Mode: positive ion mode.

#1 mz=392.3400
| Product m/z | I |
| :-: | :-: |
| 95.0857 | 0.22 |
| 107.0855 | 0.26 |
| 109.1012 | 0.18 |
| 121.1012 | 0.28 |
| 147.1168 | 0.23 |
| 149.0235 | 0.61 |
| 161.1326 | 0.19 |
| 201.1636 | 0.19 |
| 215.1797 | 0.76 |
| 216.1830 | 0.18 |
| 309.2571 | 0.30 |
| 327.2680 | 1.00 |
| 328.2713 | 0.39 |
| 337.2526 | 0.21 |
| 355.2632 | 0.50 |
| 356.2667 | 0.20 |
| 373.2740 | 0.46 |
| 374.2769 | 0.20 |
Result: By mass alone: 161.1326 C12H17+, 147.1168 C11H15+, 121.1012 C9H13+, 109.1012 C8H13+, 107.0855 C8H11+, 95.0857 C7H11+. Formula: undetermined. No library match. Elutes at 4.4 min.

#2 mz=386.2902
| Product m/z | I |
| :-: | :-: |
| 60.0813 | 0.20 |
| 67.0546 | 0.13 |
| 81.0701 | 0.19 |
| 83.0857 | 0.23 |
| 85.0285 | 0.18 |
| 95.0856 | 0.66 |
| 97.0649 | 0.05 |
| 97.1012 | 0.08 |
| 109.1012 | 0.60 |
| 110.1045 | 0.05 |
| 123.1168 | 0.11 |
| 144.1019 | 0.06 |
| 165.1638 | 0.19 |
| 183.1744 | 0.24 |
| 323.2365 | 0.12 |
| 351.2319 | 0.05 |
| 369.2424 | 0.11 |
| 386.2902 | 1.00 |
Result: Likely formula C21H39NO5 ([M+H]+, ion C21H40NO5+). Elutes at 4.4 min.
Annotated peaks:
60.0813: C3H10N+
67.0546: C5H7+
81.0701: C6H9+
83.0857: C6H11+
85.0285: C4H5O2+
95.0856: C7H11+
97.0649: C6H9O+
97.1012: C7H13+
109.1012: C8H13+
123.1168: C9H15+
144.1019: C7H14NO2+
165.1638: C12H21+
183.1744: C12H23O+
386.2902: C21H40NO5+ precursor

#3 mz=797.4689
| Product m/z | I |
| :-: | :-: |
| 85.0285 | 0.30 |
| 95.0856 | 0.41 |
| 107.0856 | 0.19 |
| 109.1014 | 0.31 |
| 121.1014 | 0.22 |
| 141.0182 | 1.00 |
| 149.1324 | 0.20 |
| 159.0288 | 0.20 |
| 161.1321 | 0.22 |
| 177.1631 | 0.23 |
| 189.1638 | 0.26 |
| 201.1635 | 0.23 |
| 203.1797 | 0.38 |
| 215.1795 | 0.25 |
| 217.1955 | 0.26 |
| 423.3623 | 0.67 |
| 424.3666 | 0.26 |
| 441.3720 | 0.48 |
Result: [M+H]+ of C42H68O14; a weak lead is Soyasaponin III, CC1(C)CC(O)C2(C)CCC3(C)C(=CCC4C5(C)CCC(OC6OC(C(=O)O)C(O)C(O)C6OC6OC(CO)C(O)C(O)C6O)C(C)(CO)C5CCC43C)C2C1 or something close to it. Elutes at 4.4 min.
Annotated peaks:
85.0285: C4H5O2+
95.0856: C7H11+
107.0856: C8H11+
109.1014: C8H13+
121.1014: C9H13+
141.0182: C6H5O4+
149.1324: C11H17+
159.0288: C6H7O5+
161.1321: C12H17+
177.1631: C13H21+
189.1638: C14H21+
201.1635: C15H21+
203.1797: C15H23+
215.1795: C16H23+
217.1955: C16H25+
423.3623: C30H47O+
441.3720: C30H49O2+
Candidates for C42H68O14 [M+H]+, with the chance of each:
Soyasaponin III, CC1(C)CC(O)C2(C)CCC3(C)C(=CCC4C5(C)CCC(OC6OC(C(=O)O)C(O)C(O)C6OC6OC(CO)C(O)C(O)C6O)C(C)(CO)C5CCC43C)C2C1 0.29
none of these 0.71

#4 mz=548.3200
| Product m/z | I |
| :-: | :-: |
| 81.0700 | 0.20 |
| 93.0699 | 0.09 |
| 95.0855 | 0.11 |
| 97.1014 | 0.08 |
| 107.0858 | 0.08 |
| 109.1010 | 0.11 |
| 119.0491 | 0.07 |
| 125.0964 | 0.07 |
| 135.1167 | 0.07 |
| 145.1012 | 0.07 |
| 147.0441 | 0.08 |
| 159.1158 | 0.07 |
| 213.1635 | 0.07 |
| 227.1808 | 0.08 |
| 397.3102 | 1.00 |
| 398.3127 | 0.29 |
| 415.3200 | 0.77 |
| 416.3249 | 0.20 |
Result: Likely formula C27H46O8S ([M+NH4]+, ion C27H50NO8S+). Elutes at 4.4 min.

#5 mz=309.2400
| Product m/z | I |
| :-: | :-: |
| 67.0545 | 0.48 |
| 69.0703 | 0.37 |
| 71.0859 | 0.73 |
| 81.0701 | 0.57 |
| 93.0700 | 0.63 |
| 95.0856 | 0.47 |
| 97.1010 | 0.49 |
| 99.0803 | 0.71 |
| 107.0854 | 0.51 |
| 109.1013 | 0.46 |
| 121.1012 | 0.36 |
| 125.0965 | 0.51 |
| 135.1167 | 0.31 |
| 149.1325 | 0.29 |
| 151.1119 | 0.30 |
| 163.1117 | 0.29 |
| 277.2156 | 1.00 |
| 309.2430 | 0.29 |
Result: Likely the lipid FA 18:3;O methyl ester (C19H32O3, [M+H]+). Elutes at 4.4 min.
Annotated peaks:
67.0545: C5H7+
69.0703: C5H9+
71.0859: C5H11+
81.0701: C6H9+
93.0700: C7H9+
95.0856: C7H11+
97.1010: C7H13+
99.0803: C6H11O+
107.0854: C8H11+
109.1013: C8H13+
121.1012: C9H13+ (C10H20O3 lost)
125.0965: C8H13O+ (C11H20O2 lost)
135.1167: C10H15+ (C9H18O3 lost)
149.1325: C11H17+ (C8H16O3 lost)
151.1119: C10H15O+ (C9H18O2 lost)
163.1117: C11H15O+ (C8H18O2 lost)
277.2156: C18H29O2+ (CH4O lost)
309.2430: C19H33O3+ precursor

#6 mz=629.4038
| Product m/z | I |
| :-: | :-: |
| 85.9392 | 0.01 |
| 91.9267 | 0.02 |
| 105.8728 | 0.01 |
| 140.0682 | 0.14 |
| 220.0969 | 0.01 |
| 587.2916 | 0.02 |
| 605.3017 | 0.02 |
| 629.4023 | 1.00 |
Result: Ion formula probably C37H57O8+. A better scan would help confirm this. Elutes at 4.4 min.

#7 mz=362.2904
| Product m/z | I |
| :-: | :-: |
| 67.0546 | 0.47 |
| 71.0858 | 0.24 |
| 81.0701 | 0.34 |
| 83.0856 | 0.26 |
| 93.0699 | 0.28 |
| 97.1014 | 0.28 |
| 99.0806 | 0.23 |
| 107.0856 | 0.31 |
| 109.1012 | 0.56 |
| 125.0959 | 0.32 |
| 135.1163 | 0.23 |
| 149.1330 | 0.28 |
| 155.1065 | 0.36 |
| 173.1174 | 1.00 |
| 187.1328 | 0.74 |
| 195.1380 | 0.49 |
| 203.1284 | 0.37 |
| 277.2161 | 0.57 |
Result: Likely formula C19H36O5 ([M+NH4]+, ion C19H40NO5+). Class: Fatty Acyls. Elutes at 4.5 min.
Annotated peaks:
67.0546: C5H7+
71.0858: C5H11+
81.0701: C6H9+
83.0856: C6H11+
93.0699: C7H9+
97.1014: C7H13+
99.0806: C6H11O+
107.0856: C8H11+
109.1012: C8H13+
125.0959: C8H13O+
135.1163: C10H15+
149.1330: C11H17+
155.1065: C9H15O2+
173.1174: C9H17O3+ (C10H23NO2 lost)
187.1328: C10H19O3+ (C9H21NO2 lost)
195.1380: C12H19O2+ (C7H21NO3 lost)
203.1284: C10H19O4+ (C9H21NO lost)
277.2161: C18H29O2+ (CH11NO3 lost)

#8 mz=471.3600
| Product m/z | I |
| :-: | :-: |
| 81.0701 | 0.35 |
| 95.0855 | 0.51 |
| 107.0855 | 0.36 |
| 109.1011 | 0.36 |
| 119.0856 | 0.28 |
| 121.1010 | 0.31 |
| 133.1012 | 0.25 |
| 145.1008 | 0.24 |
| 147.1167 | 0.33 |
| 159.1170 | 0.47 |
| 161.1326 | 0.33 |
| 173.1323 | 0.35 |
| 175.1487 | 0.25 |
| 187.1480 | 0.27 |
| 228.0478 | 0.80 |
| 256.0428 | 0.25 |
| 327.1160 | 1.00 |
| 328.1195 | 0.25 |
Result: By mass alone: 173.1323 C13H17+, 161.1326 C12H17+, 159.1170 C12H15+, 147.1167 C11H15+, 145.1008 C11H13+, 133.1012 C10H13+, 121.1010 C9H13+, 119.0856 C9H11+, 109.1011 C8H13+, 107.0855 C8H11+, 95.0855 C7H11+, 81.0701 C6H9+. Formula: undetermined. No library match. Elutes at 4.5 min.

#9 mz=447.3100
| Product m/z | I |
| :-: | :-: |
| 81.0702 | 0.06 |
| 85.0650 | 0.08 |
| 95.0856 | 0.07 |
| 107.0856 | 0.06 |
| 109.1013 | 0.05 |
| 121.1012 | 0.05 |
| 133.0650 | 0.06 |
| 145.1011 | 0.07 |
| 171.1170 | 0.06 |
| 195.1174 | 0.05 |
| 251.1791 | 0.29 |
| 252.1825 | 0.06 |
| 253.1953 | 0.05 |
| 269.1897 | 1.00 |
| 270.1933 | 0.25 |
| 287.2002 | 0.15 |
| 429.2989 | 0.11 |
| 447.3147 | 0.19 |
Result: Likely formula C27H42O5 ([M+H]+, ion C27H43O5+). Elutes at 4.5 min.
Annotated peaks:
81.0702: C6H9+
85.0650: C5H9O+
95.0856: C7H11+
107.0856: C8H11+
109.1013: C8H13+
121.1012: C9H13+
133.0650: C9H9O+
145.1011: C11H13+
171.1170: C13H15+
195.1174: C15H15+
253.1953: C19H25+ (C8H18O5 lost)
269.1897: C19H25O+ (C8H18O4 lost)
287.2002: C19H27O2+ (C8H16O3 lost)
429.2989: C27H41O4+ (H2O lost)
447.3147: C27H43O5+ precursor

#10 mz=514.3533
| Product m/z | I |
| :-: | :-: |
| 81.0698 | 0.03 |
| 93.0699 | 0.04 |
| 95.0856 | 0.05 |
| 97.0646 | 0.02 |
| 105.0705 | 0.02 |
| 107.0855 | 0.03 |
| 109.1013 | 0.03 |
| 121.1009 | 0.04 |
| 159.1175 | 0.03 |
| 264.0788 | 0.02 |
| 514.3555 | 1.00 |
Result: Ion formula probably C31H48NO5+. A better scan would help confirm this. Elutes at 4.5 min.
Annotated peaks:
81.0698: C6H9+
93.0699: C7H9+
95.0856: C7H11+
97.0646: C6H9O+
105.0705: C8H9+
107.0855: C8H11+
109.1013: C8H13+
121.1009: C9H13+
159.1175: C12H15+
264.0788: C17H12O3+•
514.3555: C31H48NO5+ precursor

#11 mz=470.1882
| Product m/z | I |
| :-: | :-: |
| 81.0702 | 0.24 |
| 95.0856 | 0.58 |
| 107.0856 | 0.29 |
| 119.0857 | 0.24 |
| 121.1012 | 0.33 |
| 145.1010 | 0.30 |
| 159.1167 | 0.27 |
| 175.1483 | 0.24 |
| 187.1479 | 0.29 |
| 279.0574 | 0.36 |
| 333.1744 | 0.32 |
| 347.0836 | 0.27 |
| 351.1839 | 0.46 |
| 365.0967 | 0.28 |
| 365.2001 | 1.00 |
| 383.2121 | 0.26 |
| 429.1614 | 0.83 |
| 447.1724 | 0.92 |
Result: By mass alone: 159.1167 C12H15+, 145.1010 C11H13+, 121.1012 C9H13+, 119.0857 C9H11+, 107.0856 C8H11+, 95.0856 C7H11+, 81.0702 C6H9+. Formula: undetermined. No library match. Elutes at 4.5 min.

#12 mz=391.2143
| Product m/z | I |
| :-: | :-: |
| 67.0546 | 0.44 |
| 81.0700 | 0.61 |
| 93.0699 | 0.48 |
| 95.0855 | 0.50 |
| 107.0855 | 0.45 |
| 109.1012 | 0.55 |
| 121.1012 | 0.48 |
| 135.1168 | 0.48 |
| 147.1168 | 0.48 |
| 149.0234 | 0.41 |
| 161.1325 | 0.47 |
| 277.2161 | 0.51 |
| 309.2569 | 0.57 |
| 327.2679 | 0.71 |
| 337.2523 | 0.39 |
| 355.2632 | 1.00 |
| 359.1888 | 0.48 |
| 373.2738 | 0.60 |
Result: Ion formula probably C19H35O6S+. Another ion of the same compound would help confirm this. Elutes at 4.5 min.
Annotated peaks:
67.0546: C5H7+
81.0700: C6H9+
93.0699: C7H9+
95.0855: C7H11+
107.0855: C8H11+
109.1012: C8H13+
121.1012: C9H13+
135.1168: C10H15+
147.1168: C11H15+
149.0234: C8H5O3+
161.1325: C12H17+
277.2161: C18H29O2+ (CH6O4S lost)
359.1888: C18H31O5S+ (CH4O lost)

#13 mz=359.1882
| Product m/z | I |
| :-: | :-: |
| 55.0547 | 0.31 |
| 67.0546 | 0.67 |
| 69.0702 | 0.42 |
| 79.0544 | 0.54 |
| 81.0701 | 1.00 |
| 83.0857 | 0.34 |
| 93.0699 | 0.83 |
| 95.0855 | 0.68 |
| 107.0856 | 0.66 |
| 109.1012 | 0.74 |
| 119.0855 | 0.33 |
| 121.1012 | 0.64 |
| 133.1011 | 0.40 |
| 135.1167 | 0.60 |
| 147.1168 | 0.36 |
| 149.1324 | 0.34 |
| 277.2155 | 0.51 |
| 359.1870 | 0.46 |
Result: By mass alone: 149.1324 C11H17+, 147.1168 C11H15+, 135.1167 C10H15+, 133.1011 C10H13+, 121.1012 C9H13+, 119.0855 C9H11+, 109.1012 C8H13+, 107.0856 C8H11+, 95.0855 C7H11+, 93.0699 C7H9+, 83.0857 C6H11+, 81.0701 C6H9+, 79.0544 C6H7+, 69.0702 C5H9+, 67.0546 C5H7+, 55.0547 C4H7+. Ranked ion formulas (unconfirmed): C18H31O5S+ 0.26. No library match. Elutes at 4.5 min.

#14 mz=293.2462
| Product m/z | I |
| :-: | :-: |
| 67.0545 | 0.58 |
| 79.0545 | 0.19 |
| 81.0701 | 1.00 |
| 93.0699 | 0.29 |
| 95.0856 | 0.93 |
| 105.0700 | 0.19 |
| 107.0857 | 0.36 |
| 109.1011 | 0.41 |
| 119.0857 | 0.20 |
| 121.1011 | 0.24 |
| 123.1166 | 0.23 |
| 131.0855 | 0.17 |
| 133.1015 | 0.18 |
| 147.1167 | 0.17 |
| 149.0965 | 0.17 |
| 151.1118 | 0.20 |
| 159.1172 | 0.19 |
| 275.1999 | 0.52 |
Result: A weak lead: FA 18:3 methyl ester, C19H32O2, [M+H]+. Elutes at 4.5 min.
Annotated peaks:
67.0545: C5H7+
79.0545: C6H7+
81.0701: C6H9+
93.0699: C7H9+
95.0856: C7H11+ (C12H22O2 lost)
105.0700: C8H9+ (C11H24O2 lost)
107.0857: C8H11+ (C11H22O2 lost)
109.1011: C8H13+ (C11H20O2 lost)
119.0857: C9H11+ (C10H22O2 lost)
121.1011: C9H13+ (C10H20O2 lost)
123.1166: C9H15+ (C10H18O2 lost)
131.0855: C10H11+ (C9H22O2 lost)
133.1015: C10H13+ (C9H20O2 lost)
147.1167: C11H15+ (C8H18O2 lost)
149.0965: C10H13O+ (C9H20O lost)
151.1118: C10H15O+ (C9H18O lost)
159.1172: C12H15+ (C7H18O2 lost)

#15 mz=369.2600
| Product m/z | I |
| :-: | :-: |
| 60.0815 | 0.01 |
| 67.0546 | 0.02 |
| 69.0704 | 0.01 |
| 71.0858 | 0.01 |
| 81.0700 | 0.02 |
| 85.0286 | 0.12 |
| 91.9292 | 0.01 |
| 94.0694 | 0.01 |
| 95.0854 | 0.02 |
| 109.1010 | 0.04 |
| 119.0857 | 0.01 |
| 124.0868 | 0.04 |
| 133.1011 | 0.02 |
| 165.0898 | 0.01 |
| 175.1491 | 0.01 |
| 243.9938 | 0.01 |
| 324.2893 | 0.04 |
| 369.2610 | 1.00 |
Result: Ion formula probably C19H38NaO5+. A better scan would help confirm this. Elutes at 4.6 min.
Annotated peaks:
67.0546: C5H7+
69.0704: C5H9+
71.0858: C5H11+
81.0700: C6H9+
85.0286: C4H5O2+
95.0854: C7H11+
109.1010: C8H13+
119.0857: C9H11+
133.1011: C10H13+
165.0898: C8H14NaO2+
175.1491: C13H19+ (C6H19NaO5 lost)
369.2610: C19H38NaO5+ precursor

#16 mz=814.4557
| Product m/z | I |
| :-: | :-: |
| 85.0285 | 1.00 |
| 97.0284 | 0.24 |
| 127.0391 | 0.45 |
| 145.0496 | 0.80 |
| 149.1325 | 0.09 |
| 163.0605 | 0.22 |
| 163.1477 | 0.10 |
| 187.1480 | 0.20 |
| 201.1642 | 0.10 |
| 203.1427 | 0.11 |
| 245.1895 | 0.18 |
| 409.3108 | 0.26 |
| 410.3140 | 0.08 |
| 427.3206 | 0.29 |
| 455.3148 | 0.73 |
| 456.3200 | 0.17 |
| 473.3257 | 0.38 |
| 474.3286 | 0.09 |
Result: Ion formula probably C41H68NO15+. Elutes at 4.6 min.
Annotated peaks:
85.0285: C4H5O2+
97.0284: C5H5O2+
127.0391: C6H7O3+
145.0496: C6H9O4+
149.1325: C11H17+
163.0605: C6H11O5+
163.1477: C12H19+
187.1480: C14H19+
201.1642: C15H21+
203.1427: C14H19O+
245.1895: C17H25O+
409.3108: C28H41O2+
427.3206: C28H43O3+
455.3148: C29H43O4+
473.3257: C29H45O5+

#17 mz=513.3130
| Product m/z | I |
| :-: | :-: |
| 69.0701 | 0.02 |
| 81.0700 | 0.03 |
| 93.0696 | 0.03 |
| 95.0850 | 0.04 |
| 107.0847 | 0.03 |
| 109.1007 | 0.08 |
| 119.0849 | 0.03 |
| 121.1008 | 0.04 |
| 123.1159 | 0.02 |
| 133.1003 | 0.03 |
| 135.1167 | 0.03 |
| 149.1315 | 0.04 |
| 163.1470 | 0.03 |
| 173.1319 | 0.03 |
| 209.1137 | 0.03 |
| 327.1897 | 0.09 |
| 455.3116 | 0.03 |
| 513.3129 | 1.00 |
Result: By mass alone: 135.1167 C10H15+, 121.1008 C9H13+, 109.1007 C8H13+, 95.0850 C7H11+, 93.0696 C7H9+, 81.0700 C6H9+, 69.0701 C5H9+. Formula: undetermined. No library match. Elutes at 4.6 min.

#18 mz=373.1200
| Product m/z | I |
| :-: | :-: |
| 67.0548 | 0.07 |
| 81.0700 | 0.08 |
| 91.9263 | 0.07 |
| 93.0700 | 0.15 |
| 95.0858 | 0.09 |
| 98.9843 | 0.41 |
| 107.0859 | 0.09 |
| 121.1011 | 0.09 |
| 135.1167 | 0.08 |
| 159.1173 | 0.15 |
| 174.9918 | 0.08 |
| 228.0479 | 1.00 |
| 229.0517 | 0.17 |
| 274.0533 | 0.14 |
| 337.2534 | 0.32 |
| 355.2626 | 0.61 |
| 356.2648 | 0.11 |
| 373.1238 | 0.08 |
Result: Likely formula C19H20N2O4S ([M+H]+, ion C19H21N2O4S+). Elutes at 4.6 min.

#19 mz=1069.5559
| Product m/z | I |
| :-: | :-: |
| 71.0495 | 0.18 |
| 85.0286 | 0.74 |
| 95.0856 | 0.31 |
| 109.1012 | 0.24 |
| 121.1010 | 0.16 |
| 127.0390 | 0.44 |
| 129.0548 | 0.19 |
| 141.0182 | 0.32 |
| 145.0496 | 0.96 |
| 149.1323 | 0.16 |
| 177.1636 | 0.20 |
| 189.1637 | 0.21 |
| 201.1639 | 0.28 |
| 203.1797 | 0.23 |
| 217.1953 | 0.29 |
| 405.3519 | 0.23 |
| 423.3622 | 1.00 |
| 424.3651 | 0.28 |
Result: Likely Soyasaponin bg, CC1=C(O)C(=O)CC(OC2CC(C)(C)CC3C4=CCC5C6(C)CCC(OC7OC(C(=O)O)C(O)C(O)C7OC7OC(CO)C(O)C(O)C7OC7OC(C)C(O)C(O)C7O)C(C)(CO)C6CCC5(C)C4(C)CCC23C)O1 or a close isomer (C54H84O21, [M+H]+). Elutes at 4.6 min.
Annotated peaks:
71.0495: C4H7O+
85.0286: C4H5O2+
95.0856: C7H11+
109.1012: C8H13+
121.1010: C9H13+
127.0390: C6H7O3+
129.0548: C6H9O3+
141.0182: C6H5O4+
145.0496: C6H9O4+
149.1323: C11H17+
177.1636: C13H21+
189.1637: C14H21+
201.1639: C15H21+
203.1797: C15H23+
217.1953: C16H25+
405.3519: C30H45+
423.3622: C30H47O+
Candidates, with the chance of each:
Soyasaponin bg, CC1=C(O)C(=O)CC(OC2CC(C)(C)CC3C4=CCC5C6(C)CCC(OC7OC(C(=O)O)C(O)C(O)C7OC7OC(CO)C(O)C(O)C7OC7OC(C)C(O)C(O)C7O)C(C)(CO)C6CCC5(C)C4(C)CCC23C)O1 as [M+H]+ 0.21
Primulic acid, CC1OC(OC2C(OC3CCC4(C)C(CCC5(C)C4CC=C4C6CC(C)(C)CCC6(CO)C(O)CC45C)C3(C)C)OC(C(=O)O)C(OC3OC(COC4OC(CO)C(O)C(O)C4O)C(O)C(O)C3O)C2O)C(O)C(O)C1O as [M+H-2H2O]+ 0.03
none of these 0.76

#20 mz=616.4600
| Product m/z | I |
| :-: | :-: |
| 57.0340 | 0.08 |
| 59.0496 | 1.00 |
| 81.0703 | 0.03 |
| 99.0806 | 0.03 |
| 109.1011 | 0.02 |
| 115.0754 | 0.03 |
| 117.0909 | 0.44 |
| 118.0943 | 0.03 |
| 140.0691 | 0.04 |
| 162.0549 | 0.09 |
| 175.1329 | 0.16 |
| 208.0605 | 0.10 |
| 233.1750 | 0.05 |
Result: Likely PPG (10), CC(O)COC(C)COC(C)COC(C)COC(C)COC(C)COC(C)COC(C)COC(C)COC(C)CO (C30H62O11, [M+NH4]+). Class: Organooxygen compounds. Elutes at 4.6 min.
Annotated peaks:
57.0340: C3H5O+
59.0496: C3H7O+
117.0909: C6H13O2+
162.0549: C9H8NO2+
175.1329: C9H19O3+
208.0605: C10H10NO4+
233.1750: C12H25O4+
Candidates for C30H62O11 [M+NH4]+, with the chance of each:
PPG (10), CC(O)COC(C)COC(C)COC(C)COC(C)COC(C)COC(C)COC(C)COC(C)COC(C)CO 0.87
CC(O)COC(C)COC(C)COC(C)COC(C)COCC(C)OCC(C)OCC(C)OCC(C)OCC(C)O 0.04
none of these 0.09

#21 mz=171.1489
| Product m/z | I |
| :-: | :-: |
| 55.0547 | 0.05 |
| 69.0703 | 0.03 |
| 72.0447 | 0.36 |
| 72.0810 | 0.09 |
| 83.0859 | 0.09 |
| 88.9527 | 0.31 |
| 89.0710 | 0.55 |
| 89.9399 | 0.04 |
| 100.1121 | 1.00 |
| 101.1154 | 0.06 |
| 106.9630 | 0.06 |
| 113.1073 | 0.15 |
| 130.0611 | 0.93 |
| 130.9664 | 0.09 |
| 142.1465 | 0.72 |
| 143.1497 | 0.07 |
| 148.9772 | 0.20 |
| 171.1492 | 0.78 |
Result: Likely formula C9H18N2O ([M+H]+, ion C9H19N2O+). Elutes at 4.6 min.
Annotated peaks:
55.0547: C4H7+ (C5H12N2O lost)
72.0447: C3H6NO+ (C6H13N lost)
72.0810: C4H10N+ (C5H9NO lost)
83.0859: C6H11+ (C3H8N2O lost)
89.0710: C3H9N2O+ (C6H10 lost)
100.1121: C6H14N+ (C3H5NO lost)
113.1073: C6H13N2+ (C3H6O lost)
171.1492: C9H19N2O+ precursor
Candidates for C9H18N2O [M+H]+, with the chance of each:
2-amino-N-cyclohexylpropanamide, CC(N)C(=O)NC1CCCCC1 0.25
1-Cyclohexyl-3-ethylurea, CCNC(=O)NC1CCCCC1 0.12
none of these 0.63

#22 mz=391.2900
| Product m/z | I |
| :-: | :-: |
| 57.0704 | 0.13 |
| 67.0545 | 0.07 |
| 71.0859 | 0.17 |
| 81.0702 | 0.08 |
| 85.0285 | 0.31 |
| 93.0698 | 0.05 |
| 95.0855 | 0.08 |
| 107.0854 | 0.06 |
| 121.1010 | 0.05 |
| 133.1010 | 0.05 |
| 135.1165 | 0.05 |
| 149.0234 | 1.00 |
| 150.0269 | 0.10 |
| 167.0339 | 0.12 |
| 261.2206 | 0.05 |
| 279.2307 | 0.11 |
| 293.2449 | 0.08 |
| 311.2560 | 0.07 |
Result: By mass alone: 135.1165 C10H15+, 107.0854 C8H11+, 95.0855 C7H11+, 93.0698 C7H9+, 85.0285 C4H5O2+, 81.0702 C6H9+, 71.0859 C5H11+, 67.0545 C5H7+, 57.0704 C4H9+. Formula: undetermined. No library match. Elutes at 4.6 min.

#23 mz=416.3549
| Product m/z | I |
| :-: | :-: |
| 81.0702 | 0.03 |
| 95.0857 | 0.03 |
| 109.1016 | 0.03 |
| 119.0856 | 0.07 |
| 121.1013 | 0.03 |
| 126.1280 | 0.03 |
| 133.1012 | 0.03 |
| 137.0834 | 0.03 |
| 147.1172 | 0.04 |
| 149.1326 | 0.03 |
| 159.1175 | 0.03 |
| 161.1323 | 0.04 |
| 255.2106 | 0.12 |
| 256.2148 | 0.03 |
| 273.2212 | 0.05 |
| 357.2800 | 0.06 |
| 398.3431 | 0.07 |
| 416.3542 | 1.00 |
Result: Ion formula probably C27H46NO2+. A better scan would help confirm this. Elutes at 4.6 min.
Annotated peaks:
81.0702: C6H9+
95.0857: C7H11+
109.1016: C8H13+
119.0856: C9H11+
121.1013: C9H13+
126.1280: C8H16N+
133.1012: C10H13+
137.0834: C8H11NO+•
147.1172: C11H15+
149.1326: C11H17+
159.1175: C12H15+
161.1323: C12H17+
255.2106: C19H27+ (C8H19NO2 lost)
273.2212: C19H29O+ (C8H17NO lost)
357.2800: C24H37O2+ (C3H9N lost)
398.3431: C27H44NO+ (H2O lost)
416.3542: C27H46NO2+ precursor

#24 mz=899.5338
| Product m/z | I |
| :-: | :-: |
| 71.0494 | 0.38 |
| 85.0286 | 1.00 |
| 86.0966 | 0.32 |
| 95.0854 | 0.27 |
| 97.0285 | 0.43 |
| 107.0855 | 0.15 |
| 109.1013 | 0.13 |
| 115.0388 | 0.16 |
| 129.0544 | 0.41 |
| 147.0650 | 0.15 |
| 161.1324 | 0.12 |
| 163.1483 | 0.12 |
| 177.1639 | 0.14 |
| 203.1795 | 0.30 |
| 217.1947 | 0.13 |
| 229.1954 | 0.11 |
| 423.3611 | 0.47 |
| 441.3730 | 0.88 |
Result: By mass alone: 163.1483 C12H19+, 161.1324 C12H17+, 115.0388 C5H7O3+, 109.1013 C8H13+, 107.0855 C8H11+, 95.0854 C7H11+, 86.0966 C5H12N+, 85.0286 C4H5O2+. Formula: undetermined. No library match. Elutes at 4.6 min.

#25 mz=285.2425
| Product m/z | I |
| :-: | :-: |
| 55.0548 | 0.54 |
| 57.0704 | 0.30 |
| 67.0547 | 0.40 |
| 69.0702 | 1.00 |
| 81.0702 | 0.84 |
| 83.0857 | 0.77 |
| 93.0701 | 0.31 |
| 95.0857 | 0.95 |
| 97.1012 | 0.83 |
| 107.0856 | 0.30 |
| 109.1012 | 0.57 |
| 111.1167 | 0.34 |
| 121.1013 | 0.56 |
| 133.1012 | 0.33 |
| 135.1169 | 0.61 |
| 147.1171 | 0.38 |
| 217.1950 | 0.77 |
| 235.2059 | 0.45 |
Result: The ion is C17H33O3+. Elutes at 4.7 min.
Annotated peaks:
55.0548: C4H7+
57.0704: C4H9+
67.0547: C5H7+
69.0702: C5H9+
81.0702: C6H9+
83.0857: C6H11+
93.0701: C7H9+ (C10H24O3 lost)
95.0857: C7H11+ (C10H22O3 lost)
97.1012: C7H13+ (C10H20O3 lost)
107.0856: C8H11+ (C9H22O3 lost)
109.1012: C8H13+ (C9H20O3 lost)
111.1167: C8H15+ (C9H18O3 lost)
121.1013: C9H13+ (C8H20O3 lost)
133.1012: C10H13+ (C7H20O3 lost)
135.1169: C10H15+ (C7H18O3 lost)
147.1171: C11H15+ (C6H18O3 lost)
217.1950: C16H25+ (CH8O3 lost)
235.2059: C16H27O+ (CH6O2 lost)

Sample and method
Source: Mus musculus
MS platform: Q Exactive
Preparation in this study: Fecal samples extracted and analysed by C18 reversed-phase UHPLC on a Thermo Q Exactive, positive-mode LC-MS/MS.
Sample metadata: latitude and longitude as deposited: 42.06 N, 87.67 W; material: feces; medium: regular chow diet; method: C18 RP UHPLC, Q Exactive, positive mode; strain: C57BL/6N; time: day 2 of sleep disruption; treatment: sleep disruption
Project: ONR MouseStudy
MassIVE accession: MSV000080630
